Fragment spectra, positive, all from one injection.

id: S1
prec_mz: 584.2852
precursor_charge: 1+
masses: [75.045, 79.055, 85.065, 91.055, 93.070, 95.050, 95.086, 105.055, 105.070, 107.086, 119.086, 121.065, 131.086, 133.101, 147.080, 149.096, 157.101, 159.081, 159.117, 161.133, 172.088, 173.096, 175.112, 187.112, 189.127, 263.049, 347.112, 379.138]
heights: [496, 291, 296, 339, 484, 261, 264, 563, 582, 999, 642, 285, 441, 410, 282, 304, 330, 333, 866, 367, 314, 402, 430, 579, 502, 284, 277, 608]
Candidate ion formulas, none certain: C32H42NO9+ (score 0.72, explains 95%). Assuming C32H42NO9+: assigned ions: 379.138 C19H23O8+, 347.112 C18H19O7+, 189.127 C13H17O+, 187.112 C13H15O+, 175.112 C12H15O+, 173.096 C12H13O+, 161.133 C12H17+, 159.117 C12H15+, 159.081 C11H11O+, 157.101 C12H13+, 149.096 C10H13O+, 147.080 C10H11O+, 133.101 C10H13+, 131.086 C10H11+, 121.065 C8H9O+, 119.086 C9H11+, 107.086 C8H11+, 105.070 C8H9+, 105.055 C4H9O3+, 95.086 C7H11+, 95.050 C6H7O+, 93.070 C7H9+, 91.055 C7H7+, 85.065 C5H9O+, 79.055 C6H7+, 75.045 C3H7O2+. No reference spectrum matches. Retention time: 589 s.

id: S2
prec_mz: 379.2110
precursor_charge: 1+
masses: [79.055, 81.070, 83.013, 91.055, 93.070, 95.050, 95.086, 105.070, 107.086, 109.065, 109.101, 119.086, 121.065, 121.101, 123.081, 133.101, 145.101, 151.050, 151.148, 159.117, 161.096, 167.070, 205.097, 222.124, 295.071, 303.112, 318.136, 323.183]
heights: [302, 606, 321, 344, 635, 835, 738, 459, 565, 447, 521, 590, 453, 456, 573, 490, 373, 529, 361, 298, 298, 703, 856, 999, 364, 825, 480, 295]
Ion C21H31O6+, likely [M+H]+ of C21H30O6; structure open. Confidence 0.84. Retention time: 581 s.
Peaks:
- 79.055 = C6H7+
- 81.070 = C6H9+
- 83.013 = C4H3O2+
- 91.055 = C7H7+
- 93.070 = C7H9+
- 95.050 = C6H7O+
- 95.086 = C7H11+
- 105.070 = C8H9+
- 107.086 = C8H11+
- 109.065 = C7H9O+
- 109.101 = C8H13+
- 119.086 = C9H11+
- 121.065 = C8H9O+
- 121.101 = C9H13+
- 123.081 = C8H11O+
- 133.101 = C10H13+
- 145.101 = C11H13+
- 151.148 = C11H19+
- 159.117 = C12H15+
- 161.096 = C11H13O+
- 167.070 = C9H11O3+

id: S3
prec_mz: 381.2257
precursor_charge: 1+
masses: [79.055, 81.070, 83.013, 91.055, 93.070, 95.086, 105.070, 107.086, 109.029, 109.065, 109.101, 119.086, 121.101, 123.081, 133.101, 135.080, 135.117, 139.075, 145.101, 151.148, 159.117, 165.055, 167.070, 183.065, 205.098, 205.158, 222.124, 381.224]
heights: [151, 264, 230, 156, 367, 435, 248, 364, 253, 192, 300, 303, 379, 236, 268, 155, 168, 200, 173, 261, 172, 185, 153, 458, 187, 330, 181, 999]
Candidate ion formulas, none certain: C21H33O6+ (score 0.70, explains 92%). Assuming C21H33O6+: fragments: 205.158 C14H21O+, 183.065 C9H11O4+, 167.070 C9H11O3+, 165.055 C9H9O3+, 159.117 C12H15+, 151.148 C11H19+, 145.101 C11H13+, 139.075 C8H11O2+, 135.117 C10H15+, 135.080 C9H11O+, 133.101 C10H13+, 123.081 C8H11O+, 121.101 C9H13+, 119.086 C9H11+, 109.101 C8H13+, 109.065 C7H9O+, 109.029 C6H5O2+, 107.086 C8H11+, 105.070 C8H9+, 95.086 C7H11+, 93.070 C7H9+, 91.055 C7H7+, 83.013 C4H3O2+, 81.070 C6H9+, 79.055 C6H7+. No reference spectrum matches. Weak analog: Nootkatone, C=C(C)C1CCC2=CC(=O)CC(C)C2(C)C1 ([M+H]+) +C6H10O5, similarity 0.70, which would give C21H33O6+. Retention time: 579 s.

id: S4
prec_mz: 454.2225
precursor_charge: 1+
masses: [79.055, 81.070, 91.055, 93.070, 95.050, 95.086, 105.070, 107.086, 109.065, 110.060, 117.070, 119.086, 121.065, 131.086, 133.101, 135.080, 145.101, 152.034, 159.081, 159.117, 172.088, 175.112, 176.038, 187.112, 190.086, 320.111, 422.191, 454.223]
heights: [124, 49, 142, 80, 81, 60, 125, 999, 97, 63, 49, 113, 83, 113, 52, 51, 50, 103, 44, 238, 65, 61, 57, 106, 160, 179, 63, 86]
Ion formula probably C26H32NO6+. Confidence 0.77. Retention time: 594 s.
Peaks:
- 79.055 = C6H7+
- 81.070 = C6H9+
- 91.055 = C7H7+
- 93.070 = C7H9+
- 95.050 = C6H7O+
- 95.086 = C7H11+
- 105.070 = C8H9+
- 107.086 = C8H11+
- 109.065 = C7H9O+
- 110.060 = C6H8NO+
- 117.070 = C9H9+
- 119.086 = C9H11+
- 121.065 = C8H9O+
- 131.086 = C10H11+
- 133.101 = C10H13+
- 135.080 = C9H11O+
- 145.101 = C11H13+
- 152.034 = C7H6NO3+
- 159.081 = C11H11O+
- 159.117 = C12H15+
- 175.112 = C12H15O+
- 187.112 = C13H15O+
- 190.086 = C11H12NO2+
- 454.223 = C26H32NO6+ (precursor)

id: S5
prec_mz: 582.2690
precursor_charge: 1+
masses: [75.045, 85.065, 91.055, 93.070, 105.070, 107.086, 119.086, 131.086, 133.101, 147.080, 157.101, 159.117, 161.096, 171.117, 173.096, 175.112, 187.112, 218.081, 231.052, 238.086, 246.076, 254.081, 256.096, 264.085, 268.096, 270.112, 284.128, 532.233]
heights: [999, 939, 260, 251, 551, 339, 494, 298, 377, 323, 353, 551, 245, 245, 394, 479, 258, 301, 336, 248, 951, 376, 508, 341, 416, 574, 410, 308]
Candidate ion formulas, none certain: C32H40NO9+ (score 0.65, explains 100%). Assuming C32H40NO9+: main product ions: 532.233 C31H34NO7+, 284.128 C17H18NO3+, 270.112 C16H16NO3+, 268.096 C16H14NO3+, 256.096 C15H14NO3+, 254.081 C15H12NO3+, 246.076 C13H12NO4+, 238.086 C15H12NO2+, 218.081 C12H12NO3+, 187.112 C13H15O+, 175.112 C12H15O+, 173.096 C12H13O+, 171.117 C13H15+, 161.096 C11H13O+, 159.117 C12H15+, 157.101 C12H13+, 147.080 C10H11O+, 133.101 C10H13+, 131.086 C10H11+, 119.086 C9H11+, 107.086 C8H11+, 105.070 C8H9+, 93.070 C7H9+, 91.055 C7H7+, 85.065 C5H9O+, 75.045 C3H7O2+. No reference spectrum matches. Retention time: 586 s.

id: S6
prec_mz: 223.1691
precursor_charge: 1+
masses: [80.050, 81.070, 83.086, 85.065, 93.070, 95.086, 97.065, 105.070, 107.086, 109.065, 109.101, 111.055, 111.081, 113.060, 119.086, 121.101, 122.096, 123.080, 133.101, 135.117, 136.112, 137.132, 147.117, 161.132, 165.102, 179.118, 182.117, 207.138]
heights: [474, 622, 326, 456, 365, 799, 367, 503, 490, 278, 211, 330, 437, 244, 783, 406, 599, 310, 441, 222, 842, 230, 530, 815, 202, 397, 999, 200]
The ion is C14H23O2+. Confidence 0.97. Retention time: 584 s.
Ranked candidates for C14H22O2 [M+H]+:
- Kobusone, CC1(C)CC2C(=O)CCC3OC3(C)CCC21, p=14%
- 7,7,11-trimethyl-12-oxabicyclo[9.1.0]dodec-5-en-4-one, CC1(C)C=CC(=O)CCC2OC2(C)CCC1, p=7%
- C=C1CCC2C(CC2(C)C)C(=O)CCC1O, p=5%
- something else, p=74%
Peaks:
- 81.070 = C6H9+
- 83.086 = C6H11+
- 85.065 = C5H9O+
- 93.070 = C7H9+
- 95.086 = C7H11+
- 97.065 = C6H9O+
- 105.070 = C8H9+
- 107.086 = C8H11+
- 109.065 = C7H9O+
- 109.101 = C8H13+
- 111.081 = C7H11O+
- 113.060 = C6H9O2+
- 119.086 = C9H11+
- 121.101 = C9H13+
- 123.080 = C8H11O+
- 133.101 = C10H13+
- 135.117 = C10H15+
- 137.132 = C10H17+
- 147.117 = C11H15+
- 161.132 = C12H17+
- 207.138 = C13H19O2+

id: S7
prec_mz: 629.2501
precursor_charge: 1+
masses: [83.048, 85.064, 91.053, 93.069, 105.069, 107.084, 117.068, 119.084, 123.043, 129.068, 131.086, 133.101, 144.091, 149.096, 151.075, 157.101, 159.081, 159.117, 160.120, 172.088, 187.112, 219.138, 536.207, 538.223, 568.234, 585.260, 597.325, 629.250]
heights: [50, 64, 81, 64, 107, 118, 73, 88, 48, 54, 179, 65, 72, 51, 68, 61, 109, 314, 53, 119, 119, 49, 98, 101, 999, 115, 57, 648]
Ion C30H42N2NaO9S+, likely [M+Na]+ of C30H42N2O9S; structure open. Confidence 0.82. Retention time: 595 s.
Peaks:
- 83.048 = C5H7O+
- 85.064 = C5H9O+
- 91.053 = C7H7+
- 123.043 = C5H8NaO2+
- 131.086 = C10H11+
- 133.101 = C10H13+
- 149.096 = C10H13O+
- 151.075 = C9H11O2+
- 157.101 = C12H13+
- 159.081 = C11H11O+
- 159.117 = C12H15+
- 172.088 = C12H12O+•
- 187.112 = C13H15O+
- 219.138 = C14H19O2+
- 536.207 = C28H35NNaO6S+
- 538.223 = C28H37NNaO6S+
- 568.234 = C29H39NNaO7S+
- 585.260 = C29H42N2NaO7S+
- 629.250 = C30H42N2NaO9S+ (precursor)

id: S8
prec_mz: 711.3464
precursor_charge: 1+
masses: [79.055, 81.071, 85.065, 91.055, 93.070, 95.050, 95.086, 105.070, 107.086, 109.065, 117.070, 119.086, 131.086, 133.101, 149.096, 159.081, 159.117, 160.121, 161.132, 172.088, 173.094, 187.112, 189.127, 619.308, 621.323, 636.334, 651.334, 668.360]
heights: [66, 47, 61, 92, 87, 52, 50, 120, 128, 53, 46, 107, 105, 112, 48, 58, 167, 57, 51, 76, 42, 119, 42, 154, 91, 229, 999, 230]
Low-mass fragments fit 161.132 C12H17+, 159.117 C12H15+, 133.101 C10H13+, 131.086 C10H11+, 119.086 C9H11+, 109.065 C7H9O+, 107.086 C8H11+, 105.070 C8H9+, 95.086 C7H11+, 95.050 C6H7O+, 93.070 C7H9+, 91.055 C7H7+, 85.065 C5H9O+, 79.055 C6H7+. No formula scored well. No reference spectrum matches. Retention time: 594 s.

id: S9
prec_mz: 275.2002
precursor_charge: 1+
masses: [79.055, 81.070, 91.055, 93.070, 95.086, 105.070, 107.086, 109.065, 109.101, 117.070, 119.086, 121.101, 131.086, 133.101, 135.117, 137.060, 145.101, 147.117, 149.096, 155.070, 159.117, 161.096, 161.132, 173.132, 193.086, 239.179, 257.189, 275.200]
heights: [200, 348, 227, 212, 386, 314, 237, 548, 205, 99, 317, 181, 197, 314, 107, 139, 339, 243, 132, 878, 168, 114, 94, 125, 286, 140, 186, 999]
The ion is C18H27O2+. Confidence 1.00. Retention time: 587 s.
Peaks:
- 79.055 = C6H7+
- 81.070 = C6H9+
- 91.055 = C7H7+
- 93.070 = C7H9+
- 95.086 = C7H11+
- 105.070 = C8H9+
- 107.086 = C8H11+
- 109.065 = C7H9O+
- 109.101 = C8H13+
- 117.070 = C9H9+
- 119.086 = C9H11+
- 121.101 = C9H13+
- 131.086 = C10H11+
- 133.101 = C10H13+
- 135.117 = C10H15+
- 137.060 = C8H9O2+
- 145.101 = C11H13+
- 147.117 = C11H15+
- 149.096 = C10H13O+
- 159.117 = C12H15+
- 161.096 = C11H13O+
- 161.132 = C12H17+
- 173.132 = C13H17+
- 239.179 = C18H23+
- 257.189 = C18H25O+
- 275.200 = C18H27O2+ (precursor)

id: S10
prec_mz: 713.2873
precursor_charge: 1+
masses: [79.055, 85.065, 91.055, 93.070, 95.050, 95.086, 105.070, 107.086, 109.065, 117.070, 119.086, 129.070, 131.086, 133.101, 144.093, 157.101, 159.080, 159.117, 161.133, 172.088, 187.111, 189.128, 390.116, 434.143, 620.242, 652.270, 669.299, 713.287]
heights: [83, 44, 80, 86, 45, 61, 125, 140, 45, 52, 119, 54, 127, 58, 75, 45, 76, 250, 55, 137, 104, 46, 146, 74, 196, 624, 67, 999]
Precursor loses CO2 to 669.299. Low-mass fragments fit 161.133 C12H17+, 159.117 C12H15+, 157.101 C12H13+, 133.101 C10H13+, 131.086 C10H11+, 129.070 C10H9+, 119.086 C9H11+, 117.070 C9H9+, 109.065 C7H9O+, 107.086 C8H11+, 105.070 C8H9+, 95.086 C7H11+, 95.050 C6H7O+, 93.070 C7H9+, 91.055 C7H7+, 85.065 C5H9O+, 79.055 C6H7+. No formula scored well. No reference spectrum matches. Retention time: 582 s.

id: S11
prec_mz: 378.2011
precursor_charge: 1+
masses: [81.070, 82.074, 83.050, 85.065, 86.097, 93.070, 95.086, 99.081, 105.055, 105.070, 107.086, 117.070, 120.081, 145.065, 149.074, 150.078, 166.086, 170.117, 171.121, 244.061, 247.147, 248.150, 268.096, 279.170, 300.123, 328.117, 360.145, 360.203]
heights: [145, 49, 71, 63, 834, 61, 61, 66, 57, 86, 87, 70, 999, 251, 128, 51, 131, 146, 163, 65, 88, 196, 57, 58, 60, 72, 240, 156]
Ion formula probably C19H28N3O5+. A better scan would help confirm this. Confidence 0.72. Retention time: 585 s.
Peaks:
- 81.070 = C6H9+
- 83.050 = C5H7O+
- 85.065 = C5H9O+
- 86.097 = C5H12N+
- 93.070 = C7H9+
- 95.086 = C7H11+
- 99.081 = C6H11O+
- 105.055 = C4H9O3+
- 105.070 = C8H9+
- 107.086 = C8H11+
- 117.070 = C9H9+
- 120.081 = C8H10N+
- 145.065 = C10H9O+
- 166.086 = C9H12NO2+
- 170.117 = C9H16NO2+
- 248.150 = C11H22NO5+
- 268.096 = C16H14NO3+
- 279.170 = C15H23N2O3+
- 300.123 = C17H18NO4+

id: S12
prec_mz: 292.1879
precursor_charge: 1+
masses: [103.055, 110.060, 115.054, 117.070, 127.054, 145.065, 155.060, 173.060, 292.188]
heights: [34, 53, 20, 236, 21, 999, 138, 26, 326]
Low-mass fragments fit 110.060 C6H8NO+. No formula scored well. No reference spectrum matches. Retention time: 588 s.

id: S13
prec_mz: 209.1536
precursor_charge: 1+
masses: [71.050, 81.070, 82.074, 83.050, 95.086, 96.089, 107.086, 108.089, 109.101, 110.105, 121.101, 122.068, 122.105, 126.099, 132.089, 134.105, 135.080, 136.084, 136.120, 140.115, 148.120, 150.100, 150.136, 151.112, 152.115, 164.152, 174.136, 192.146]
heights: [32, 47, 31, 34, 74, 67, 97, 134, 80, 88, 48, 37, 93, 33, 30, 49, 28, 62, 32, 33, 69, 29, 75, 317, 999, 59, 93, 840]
Ion C13H21O2+, likely [M+H]+ of C13H20O2; structure open. Some main peaks are unassigned, so the spectrum may be mixed. Retention time: 590 s.

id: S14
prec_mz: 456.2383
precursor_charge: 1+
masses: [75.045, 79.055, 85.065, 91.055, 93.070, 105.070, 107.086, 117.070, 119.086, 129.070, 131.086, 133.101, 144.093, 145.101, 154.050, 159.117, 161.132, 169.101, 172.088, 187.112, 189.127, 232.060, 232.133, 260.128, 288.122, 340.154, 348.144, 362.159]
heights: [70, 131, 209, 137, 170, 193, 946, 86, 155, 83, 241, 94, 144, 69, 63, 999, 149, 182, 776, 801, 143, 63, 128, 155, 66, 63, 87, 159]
Ion formula probably C26H34NO6+. Confidence 0.79. Retention time: 580 s.
Ranked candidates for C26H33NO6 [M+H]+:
- COC1C=CC=CC=CCC(O)C(C)C(O)C(C)=CCCC2=CC(=O)C=C(NC(=O)C1)C2=O, p=10%
- something else, p=90%
Peaks:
- 75.045 = C3H7O2+
- 79.055 = C6H7+
- 85.065 = C5H9O+
- 91.055 = C7H7+
- 93.070 = C7H9+
- 105.070 = C8H9+
- 107.086 = C8H11+
- 117.070 = C9H9+
- 119.086 = C9H11+
- 129.070 = C10H9+
- 131.086 = C10H11+
- 133.101 = C10H13+
- 144.093 = C11H12+•
- 145.101 = C11H13+
- 154.050 = C7H8NO3+
- 159.117 = C12H15+
- 161.132 = C12H17+
- 169.101 = C13H13+
- 172.088 = C12H12O+•
- 187.112 = C13H15O+
- 189.127 = C13H17O+
- 232.060 = C12H10NO4+
- 232.133 = C14H18NO2+
- 260.128 = C15H18NO3+
- 288.122 = C16H18NO4+
- 340.154 = C20H22NO4+
- 348.144 = C18H22NO6+
- 362.159 = C19H24NO6+

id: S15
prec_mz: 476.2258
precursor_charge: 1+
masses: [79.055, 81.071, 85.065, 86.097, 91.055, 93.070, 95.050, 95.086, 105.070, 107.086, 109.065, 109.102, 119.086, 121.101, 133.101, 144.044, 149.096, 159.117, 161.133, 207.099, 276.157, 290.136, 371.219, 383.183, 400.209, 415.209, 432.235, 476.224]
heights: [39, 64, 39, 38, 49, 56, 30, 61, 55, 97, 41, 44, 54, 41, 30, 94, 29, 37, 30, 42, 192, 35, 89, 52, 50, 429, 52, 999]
Low-mass fragments fit 161.133 C12H17+, 159.117 C12H15+, 149.096 C10H13O+, 133.101 C10H13+, 121.101 C9H13+, 119.086 C9H11+, 109.102 C8H13+, 109.065 C7H9O+, 107.086 C8H11+, 105.070 C8H9+, 95.086 C7H11+, 95.050 C6H7O+, 93.070 C7H9+, 91.055 C7H7+, 86.097 C5H12N+, 85.065 C5H9O+, 81.071 C6H9+, 79.055 C6H7+. Candidate ion formulas, none certain: C23H35NNaO8+ (score 0.19, explains 100%). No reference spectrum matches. Retention time: 592 s.

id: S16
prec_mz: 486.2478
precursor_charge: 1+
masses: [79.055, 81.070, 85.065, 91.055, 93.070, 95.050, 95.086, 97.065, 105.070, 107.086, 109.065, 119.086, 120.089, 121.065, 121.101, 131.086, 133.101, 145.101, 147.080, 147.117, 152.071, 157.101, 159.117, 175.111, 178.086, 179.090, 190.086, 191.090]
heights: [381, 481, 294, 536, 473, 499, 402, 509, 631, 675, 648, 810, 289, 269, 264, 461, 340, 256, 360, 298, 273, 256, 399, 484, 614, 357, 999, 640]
Ion formula probably C27H36NO7+. Confidence 0.57. Retention time: 595 s.
Peaks:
- 79.055 = C6H7+
- 81.070 = C6H9+
- 85.065 = C5H9O+
- 91.055 = C7H7+
- 93.070 = C7H9+
- 95.050 = C6H7O+
- 95.086 = C7H11+
- 97.065 = C6H9O+
- 105.070 = C8H9+
- 107.086 = C8H11+
- 109.065 = C7H9O+
- 119.086 = C9H11+
- 121.065 = C8H9O+
- 121.101 = C9H13+
- 131.086 = C10H11+
- 133.101 = C10H13+
- 145.101 = C11H13+
- 147.080 = C10H11O+
- 147.117 = C11H15+
- 152.071 = C8H10NO2+
- 157.101 = C12H13+
- 159.117 = C12H15+
- 175.111 = C12H15O+
- 178.086 = C10H12NO2+
- 190.086 = C11H12NO2+

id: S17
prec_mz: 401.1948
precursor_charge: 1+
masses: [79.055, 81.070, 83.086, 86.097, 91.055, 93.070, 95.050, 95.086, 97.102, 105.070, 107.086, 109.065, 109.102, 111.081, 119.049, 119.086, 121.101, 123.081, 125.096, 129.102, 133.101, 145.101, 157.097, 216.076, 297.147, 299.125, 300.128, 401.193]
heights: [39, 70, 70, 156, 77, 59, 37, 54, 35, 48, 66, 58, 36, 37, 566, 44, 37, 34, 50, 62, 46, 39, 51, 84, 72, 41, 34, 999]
Low-mass fragments fit 157.097 C7H13N2O2+, 145.101 C11H13+, 133.101 C10H13+, 129.102 C6H13N2O+, 125.096 C8H13O+, 123.081 C8H11O+, 121.101 C9H13+, 119.086 C9H11+, 111.081 C7H11O+, 109.102 C8H13+, 109.065 C7H9O+, 107.086 C8H11+, 105.070 C8H9+, 97.102 C7H13+, 95.086 C7H11+, 95.050 C6H7O+, 93.070 C7H9+, 91.055 C7H7+, 86.097 C5H12N+, 83.086 C6H11+, 81.070 C6H9+, 79.055 C6H7+. Commonly read as 86.097 (leucine or isoleucine immonium), though other structures fit. No formula scored well. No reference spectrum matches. Retention time: 589 s.

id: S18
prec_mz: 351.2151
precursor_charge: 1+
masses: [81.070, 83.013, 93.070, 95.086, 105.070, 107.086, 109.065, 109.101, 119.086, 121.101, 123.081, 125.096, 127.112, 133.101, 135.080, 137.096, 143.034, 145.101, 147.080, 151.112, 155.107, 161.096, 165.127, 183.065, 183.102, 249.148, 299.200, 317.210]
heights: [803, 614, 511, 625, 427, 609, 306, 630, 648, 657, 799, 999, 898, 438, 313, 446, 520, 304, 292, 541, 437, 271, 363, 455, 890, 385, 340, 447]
Ion formula probably C20H31O5+. A better scan would help confirm this. Confidence 0.58. Retention time: 588 s.
Peaks:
- 81.070 = C6H9+
- 83.013 = C4H3O2+
- 93.070 = C7H9+
- 95.086 = C7H11+
- 105.070 = C8H9+
- 107.086 = C8H11+
- 109.065 = C7H9O+
- 109.101 = C8H13+
- 119.086 = C9H11+
- 121.101 = C9H13+
- 123.081 = C8H11O+
- 125.096 = C8H13O+
- 127.112 = C8H15O+
- 133.101 = C10H13+
- 135.080 = C9H11O+
- 137.096 = C9H13O+
- 143.034 = C6H7O4+
- 145.101 = C11H13+
- 147.080 = C10H11O+
- 151.112 = C10H15O+
- 155.107 = C9H15O2+
- 161.096 = C11H13O+
- 165.127 = C11H17O+
- 183.065 = C9H11O4+
- 183.102 = C10H15O3+
- 249.148 = C15H21O3+

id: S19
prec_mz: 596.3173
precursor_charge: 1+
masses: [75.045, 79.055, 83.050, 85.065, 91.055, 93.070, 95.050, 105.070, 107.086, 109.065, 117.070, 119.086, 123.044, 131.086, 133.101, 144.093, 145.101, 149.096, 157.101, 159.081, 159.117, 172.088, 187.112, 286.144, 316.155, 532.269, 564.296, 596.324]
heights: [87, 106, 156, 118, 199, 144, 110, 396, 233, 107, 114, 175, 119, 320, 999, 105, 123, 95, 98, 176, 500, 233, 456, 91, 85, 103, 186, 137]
Low-mass fragments fit 159.117 C12H15+, 157.101 C12H13+, 149.096 C10H13O+, 145.101 C11H13+, 133.101 C10H13+, 131.086 C10H11+, 123.044 C7H7O2+, 119.086 C9H11+, 117.070 C9H9+, 109.065 C7H9O+, 107.086 C8H11+, 105.070 C8H9+, 95.050 C6H7O+, 93.070 C7H9+, 91.055 C7H7+, 85.065 C5H9O+, 83.050 C5H7O+, 79.055 C6H7+, 75.045 C3H7O2+. Commonly read as 91.055 (benzyl or tropylium), though other structures fit. Candidate ion formulas, none certain: C29H46N3O10+ (score 0.20, explains 95%); C32H47NNaO8+ (score 0.08, explains 100%). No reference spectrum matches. Retention time: 591 s.

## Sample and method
Species named by the depositors: Streptomyces
Acquired on: Q Exactive
Medium: MYM
Extract: methanol
Genotype: wild type
Title: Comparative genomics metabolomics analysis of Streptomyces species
